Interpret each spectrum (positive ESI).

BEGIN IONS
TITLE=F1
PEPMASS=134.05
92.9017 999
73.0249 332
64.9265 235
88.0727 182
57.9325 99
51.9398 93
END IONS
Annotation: Likely inorganic or metal-containing ion. This scan alone may not settle the call. Estimated probability 0.78. Observed at 11.8 min.

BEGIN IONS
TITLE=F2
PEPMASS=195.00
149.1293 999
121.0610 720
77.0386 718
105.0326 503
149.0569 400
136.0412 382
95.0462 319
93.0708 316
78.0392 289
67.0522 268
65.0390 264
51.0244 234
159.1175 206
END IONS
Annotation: Unknown. Observed at 11.8 min.

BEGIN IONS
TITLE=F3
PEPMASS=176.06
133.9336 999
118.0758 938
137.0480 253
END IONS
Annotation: Likely inorganic or metal-containing ion. This scan alone may not settle the call. Estimated probability 0.78. Observed at 11.8 min.

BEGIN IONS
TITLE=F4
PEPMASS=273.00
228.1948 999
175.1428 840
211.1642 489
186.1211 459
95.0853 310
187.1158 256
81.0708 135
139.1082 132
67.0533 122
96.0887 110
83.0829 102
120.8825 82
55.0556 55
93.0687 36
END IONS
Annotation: Likely inorganic or metal-containing ion. This scan alone may not settle the call. Estimated probability 0.78. Observed at 11.8 min.

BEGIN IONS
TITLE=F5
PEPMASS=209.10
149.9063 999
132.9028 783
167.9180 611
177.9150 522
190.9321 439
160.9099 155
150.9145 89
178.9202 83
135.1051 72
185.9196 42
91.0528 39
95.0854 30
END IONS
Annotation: Likely inorganic or metal-containing ion. Estimated probability 0.80. Observed at 11.8 min.

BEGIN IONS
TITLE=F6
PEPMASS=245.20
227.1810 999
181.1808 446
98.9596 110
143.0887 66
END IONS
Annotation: Likely inorganic or metal-containing ion. This scan alone may not settle the call. Estimated probability 0.78. Observed at 11.8 min.

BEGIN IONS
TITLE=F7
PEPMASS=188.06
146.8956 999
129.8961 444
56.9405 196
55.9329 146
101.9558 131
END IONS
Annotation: Likely inorganic or metal-containing ion. This scan alone may not settle the call. Estimated probability 0.78. Observed at 11.8 min.

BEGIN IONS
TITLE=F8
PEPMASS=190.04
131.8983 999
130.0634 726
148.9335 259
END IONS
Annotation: Likely inorganic or metal-containing ion. This scan alone may not settle the call. Estimated probability 0.78. Observed at 11.8 min.

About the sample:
Source: Mus musculus
Acquired on: ABI Sciex 5600 TripleTOF
Study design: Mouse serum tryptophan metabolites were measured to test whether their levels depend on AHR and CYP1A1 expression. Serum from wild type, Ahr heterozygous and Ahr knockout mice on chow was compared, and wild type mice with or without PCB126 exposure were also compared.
Treatment: none (chow diet)
Genotype: wild type
Material: serum
Sample: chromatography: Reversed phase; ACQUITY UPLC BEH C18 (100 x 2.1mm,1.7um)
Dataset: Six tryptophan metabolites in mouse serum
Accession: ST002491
